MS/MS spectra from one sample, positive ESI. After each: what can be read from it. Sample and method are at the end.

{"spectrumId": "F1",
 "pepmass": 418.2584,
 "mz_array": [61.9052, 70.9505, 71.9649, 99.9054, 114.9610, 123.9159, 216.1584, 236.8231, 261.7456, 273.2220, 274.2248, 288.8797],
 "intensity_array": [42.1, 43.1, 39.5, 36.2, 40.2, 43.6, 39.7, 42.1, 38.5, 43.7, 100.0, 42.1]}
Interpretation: Ion formula probably C24H36NO5+. This ion alone may not settle the call. Some main peaks are unassigned, so the spectrum may be mixed. Elutes at 5.5 min. Energy setting: 23.

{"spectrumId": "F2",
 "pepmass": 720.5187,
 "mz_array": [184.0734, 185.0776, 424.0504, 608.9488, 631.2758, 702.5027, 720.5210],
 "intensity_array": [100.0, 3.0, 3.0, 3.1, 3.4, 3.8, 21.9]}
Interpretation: A weak lead: PS O-32:1, C38H74NO9P, [M+H]+. A better scan would help confirm this. Elutes at 5.5 min. Energy setting: 23.
Annotated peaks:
- m/z 184.0734 C5H15NO4P+
- m/z 720.5210 C38H75NO9P+ (precursor)

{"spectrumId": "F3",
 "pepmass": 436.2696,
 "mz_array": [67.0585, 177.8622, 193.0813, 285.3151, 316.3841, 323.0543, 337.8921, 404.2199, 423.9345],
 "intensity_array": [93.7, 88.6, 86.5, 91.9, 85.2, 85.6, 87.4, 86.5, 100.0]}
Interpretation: Ion formula probably C24H38NO6+. A better scan would help confirm this. Elutes at 5.4 min. Energy setting: 23.

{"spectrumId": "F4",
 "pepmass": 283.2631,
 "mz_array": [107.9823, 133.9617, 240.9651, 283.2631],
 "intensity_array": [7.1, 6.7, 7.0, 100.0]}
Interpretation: Ion formula probably C18H35O2+. Elutes at 5.5 min. Energy setting: 23.

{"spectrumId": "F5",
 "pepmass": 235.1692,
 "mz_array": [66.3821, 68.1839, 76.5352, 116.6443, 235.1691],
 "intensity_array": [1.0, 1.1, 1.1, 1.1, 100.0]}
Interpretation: Ion formula C15H23O2+; adduct and structure open. A better scan would help confirm this. Elutes at 5.4 min. Energy setting: 23.

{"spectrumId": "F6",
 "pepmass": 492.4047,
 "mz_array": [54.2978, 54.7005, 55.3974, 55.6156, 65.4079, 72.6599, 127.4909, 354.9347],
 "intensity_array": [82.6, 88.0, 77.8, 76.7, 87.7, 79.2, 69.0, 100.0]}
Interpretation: Ion formula probably C30H54NO4+. A better scan would help confirm this. Some main peaks are unassigned, so the spectrum may be mixed. Elutes at 5.4 min. Energy setting: 23.

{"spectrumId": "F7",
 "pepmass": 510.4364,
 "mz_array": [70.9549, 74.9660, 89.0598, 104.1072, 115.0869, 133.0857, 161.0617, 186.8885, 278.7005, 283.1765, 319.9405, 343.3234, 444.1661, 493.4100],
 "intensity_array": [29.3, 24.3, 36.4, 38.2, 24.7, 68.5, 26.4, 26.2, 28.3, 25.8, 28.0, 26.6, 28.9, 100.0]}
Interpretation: Ion formula probably C27H60NO7+. Elutes at 5.4 min. Energy setting: 23.

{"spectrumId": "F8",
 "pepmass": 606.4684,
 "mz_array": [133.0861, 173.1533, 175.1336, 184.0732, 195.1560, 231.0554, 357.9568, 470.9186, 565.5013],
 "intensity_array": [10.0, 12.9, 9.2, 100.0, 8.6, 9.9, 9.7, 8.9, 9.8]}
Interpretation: Formula: undetermined. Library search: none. The spectrum may be mixed. Elutes at 5.4 min. Energy setting: 23.

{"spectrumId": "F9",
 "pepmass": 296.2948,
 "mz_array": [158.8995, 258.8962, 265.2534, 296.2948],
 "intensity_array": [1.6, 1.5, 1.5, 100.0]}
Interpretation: Ion formula probably C19H38NO+. Elutes at 5.5 min. Energy setting: 23.

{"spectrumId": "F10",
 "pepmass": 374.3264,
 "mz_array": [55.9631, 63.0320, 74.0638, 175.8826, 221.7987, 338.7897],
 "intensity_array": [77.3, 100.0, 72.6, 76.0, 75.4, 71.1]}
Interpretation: Ion formula probably C21H44NO4+. The spectrum may be mixed. Elutes at 5.4 min. Energy setting: 23.

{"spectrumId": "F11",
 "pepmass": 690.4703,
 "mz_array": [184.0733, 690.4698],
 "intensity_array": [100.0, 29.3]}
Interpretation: Probably PS O-30:2, C36H68NO9P, as [M+H]+. Elutes at 5.4 min. Energy setting: 23.
Annotated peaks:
- m/z 184.0733 C5H15NO4P+
- m/z 690.4698 C36H69NO9P+ (precursor)

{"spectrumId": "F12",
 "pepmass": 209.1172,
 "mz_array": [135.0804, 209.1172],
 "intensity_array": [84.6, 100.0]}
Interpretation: Likely formula C12H16O3 ([M+H]+, ion C12H17O3+). Elutes at 5.4 min. Energy setting: 23.
Annotated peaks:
- m/z 135.0804 C9H11O+ (loss of C3H6O2)
- m/z 209.1172 C12H17O3+ (precursor)

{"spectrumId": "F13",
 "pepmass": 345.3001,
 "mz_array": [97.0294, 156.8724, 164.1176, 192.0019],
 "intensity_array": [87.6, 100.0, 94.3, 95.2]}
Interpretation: Ion formula probably C20H41O4+. This ion alone may not settle the call. Some main peaks are unassigned, so the spectrum may be mixed. Elutes at 5.4 min. Energy setting: 23.

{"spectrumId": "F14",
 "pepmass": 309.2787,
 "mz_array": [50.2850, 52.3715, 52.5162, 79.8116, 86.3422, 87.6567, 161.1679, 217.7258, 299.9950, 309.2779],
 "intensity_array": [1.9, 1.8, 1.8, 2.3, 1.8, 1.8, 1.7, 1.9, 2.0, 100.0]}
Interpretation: Ion formula probably C20H37O2+. This ion alone may not settle the call. Elutes at 5.5 min. Energy setting: 23.

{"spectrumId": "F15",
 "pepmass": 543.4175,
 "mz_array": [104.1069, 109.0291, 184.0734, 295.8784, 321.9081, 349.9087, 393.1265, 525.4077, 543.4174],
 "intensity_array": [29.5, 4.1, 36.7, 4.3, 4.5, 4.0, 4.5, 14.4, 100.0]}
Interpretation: Losses from the precursor: H2O to 525.4077. Candidate ion formulas, none certain: C30H59N2O4S+ (60% of fragment height). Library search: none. Elutes at 5.4 min. Energy setting: 23.

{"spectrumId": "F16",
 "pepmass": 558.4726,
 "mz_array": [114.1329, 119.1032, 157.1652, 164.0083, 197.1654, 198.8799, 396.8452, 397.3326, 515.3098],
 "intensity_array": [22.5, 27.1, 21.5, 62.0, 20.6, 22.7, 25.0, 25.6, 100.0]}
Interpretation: Ion formula C32H64NO6+; adduct and structure open. A better scan would help confirm this. Some main peaks are unassigned, so the spectrum may be mixed. Elutes at 5.5 min. Energy setting: 23.

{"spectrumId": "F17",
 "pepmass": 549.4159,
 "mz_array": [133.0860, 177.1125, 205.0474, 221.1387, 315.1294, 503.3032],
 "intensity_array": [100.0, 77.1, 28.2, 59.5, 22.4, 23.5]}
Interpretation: Candidate ion formulas, none certain: C33H57O6+ (64% of fragment height). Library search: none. Elutes at 5.5 min. Energy setting: 23.

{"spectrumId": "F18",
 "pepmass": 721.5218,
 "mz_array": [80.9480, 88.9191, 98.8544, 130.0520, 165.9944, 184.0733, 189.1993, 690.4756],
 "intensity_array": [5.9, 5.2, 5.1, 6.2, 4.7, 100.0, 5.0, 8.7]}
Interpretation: A weak lead: PS O-32:1, C38H74NO9P, [M+H]+. The selected precursor is its M+1 isotope peak. Elutes at 5.5 min. Energy setting: 23.

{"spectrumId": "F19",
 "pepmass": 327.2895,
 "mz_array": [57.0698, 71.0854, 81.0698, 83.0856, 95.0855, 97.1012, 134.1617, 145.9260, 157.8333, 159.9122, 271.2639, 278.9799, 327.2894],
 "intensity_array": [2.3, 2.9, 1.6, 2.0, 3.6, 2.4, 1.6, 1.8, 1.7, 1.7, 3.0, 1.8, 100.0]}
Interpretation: Ion formula probably C20H39O3+. Elutes at 5.4 min. Energy setting: 23.
Annotated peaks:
- m/z 57.0698 C4H9+
- m/z 71.0854 C5H11+
- m/z 81.0698 C6H9+
- m/z 83.0856 C6H11+
- m/z 95.0855 C7H11+
- m/z 97.1012 C7H13+
- m/z 271.2639 C17H35O2+ (loss of C3H4O)
- m/z 327.2894 C20H39O3+ (precursor)

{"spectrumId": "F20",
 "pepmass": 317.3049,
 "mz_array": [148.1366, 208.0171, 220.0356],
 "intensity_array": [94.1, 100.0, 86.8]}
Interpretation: Ion formula probably C19H41O3+. Some main peaks are unassigned, so the spectrum may be mixed. Elutes at 5.5 min. Energy setting: 23.

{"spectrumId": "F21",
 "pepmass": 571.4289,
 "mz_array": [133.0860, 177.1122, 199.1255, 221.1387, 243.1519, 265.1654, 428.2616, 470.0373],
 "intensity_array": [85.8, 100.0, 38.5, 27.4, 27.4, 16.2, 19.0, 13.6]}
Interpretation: Formula: undetermined. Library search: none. Elutes at 5.5 min. Energy setting: 23.

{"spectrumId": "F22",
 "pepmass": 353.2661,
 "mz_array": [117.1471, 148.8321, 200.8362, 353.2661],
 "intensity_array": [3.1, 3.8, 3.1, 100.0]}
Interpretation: Ion formula probably C19H38NaO4+. This ion alone may not settle the call. Elutes at 5.5 min. Energy setting: 23.

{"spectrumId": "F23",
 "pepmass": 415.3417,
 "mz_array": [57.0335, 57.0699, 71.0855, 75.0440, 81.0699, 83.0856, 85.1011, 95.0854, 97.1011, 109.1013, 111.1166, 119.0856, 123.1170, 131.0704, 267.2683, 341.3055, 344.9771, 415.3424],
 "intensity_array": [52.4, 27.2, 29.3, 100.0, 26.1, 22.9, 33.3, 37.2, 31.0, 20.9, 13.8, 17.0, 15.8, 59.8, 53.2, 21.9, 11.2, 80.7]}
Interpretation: Likely formula C24H46O5 ([M+H]+, ion C24H47O5+). Class: Glycerolipids. Elutes at 5.5 min. Energy setting: 23.
Annotated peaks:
- m/z 57.0335 C3H5O+
- m/z 57.0699 C4H9+
- m/z 71.0855 C5H11+
- m/z 75.0440 C3H7O2+
- m/z 81.0699 C6H9+
- m/z 83.0856 C6H11+
- m/z 85.1011 C6H13+
- m/z 95.0854 C7H11+
- m/z 97.1011 C7H13+
- m/z 109.1013 C8H13+
- m/z 111.1166 C8H15+
- m/z 119.0856 C9H11+
- m/z 123.1170 C9H15+
- m/z 131.0704 C6H11O3+
- m/z 267.2683 C18H35O+
- m/z 341.3055 C21H41O3+ (loss of C3H6O2)
- m/z 415.3424 C24H47O5+ (precursor)
Chance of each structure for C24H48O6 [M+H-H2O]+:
- 3-(2,3-Dihydroxypropoxy)-2-hydroxypropyl stearate, CCCCCCCCCCCCCCCCCC(=O)OCC(O)COCC(O)CO (0.11)
- [2-(2,3-dihydroxypropoxy)-3-hydroxypropyl] octadecanoate, CCCCCCCCCCCCCCCCCC(=O)OCC(CO)OCC(O)CO (0.03)
- none of these (0.86)

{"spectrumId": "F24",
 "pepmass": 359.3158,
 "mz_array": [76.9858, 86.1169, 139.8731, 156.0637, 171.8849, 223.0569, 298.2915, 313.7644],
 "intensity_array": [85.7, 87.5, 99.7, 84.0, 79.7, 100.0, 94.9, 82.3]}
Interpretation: Ion formula probably C21H43O4+. A better scan would help confirm this. Some main peaks are unassigned, so the spectrum may be mixed. Elutes at 5.5 min. Energy setting: 23.

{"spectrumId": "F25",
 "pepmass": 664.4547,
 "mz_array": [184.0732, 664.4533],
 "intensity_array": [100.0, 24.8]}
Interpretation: Likely formula C34H66NO9P ([M+H]+, ion C34H67NO9P+). Class: Glycerophospholipids. A better scan would help confirm this. Elutes at 5.4 min. Energy setting: 23.
Annotated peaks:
- m/z 184.0732 C5H15NO4P+
- m/z 664.4533 C34H67NO9P+ (precursor)

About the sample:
Sample origin: Homo sapiens
Acquired on: Thermo Orbitrap Exploris 240
Study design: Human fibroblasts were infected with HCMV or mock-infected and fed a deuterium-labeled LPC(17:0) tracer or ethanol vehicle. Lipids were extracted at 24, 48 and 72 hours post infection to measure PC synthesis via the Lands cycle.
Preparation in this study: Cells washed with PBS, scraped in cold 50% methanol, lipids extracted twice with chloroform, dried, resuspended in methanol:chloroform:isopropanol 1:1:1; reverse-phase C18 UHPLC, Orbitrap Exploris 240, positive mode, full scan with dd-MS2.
Sample metadata: time: 48 hours post infection; treatment: mock infection; strain: HFF-hTERT fibroblasts; material: cultured fibroblast cells
Data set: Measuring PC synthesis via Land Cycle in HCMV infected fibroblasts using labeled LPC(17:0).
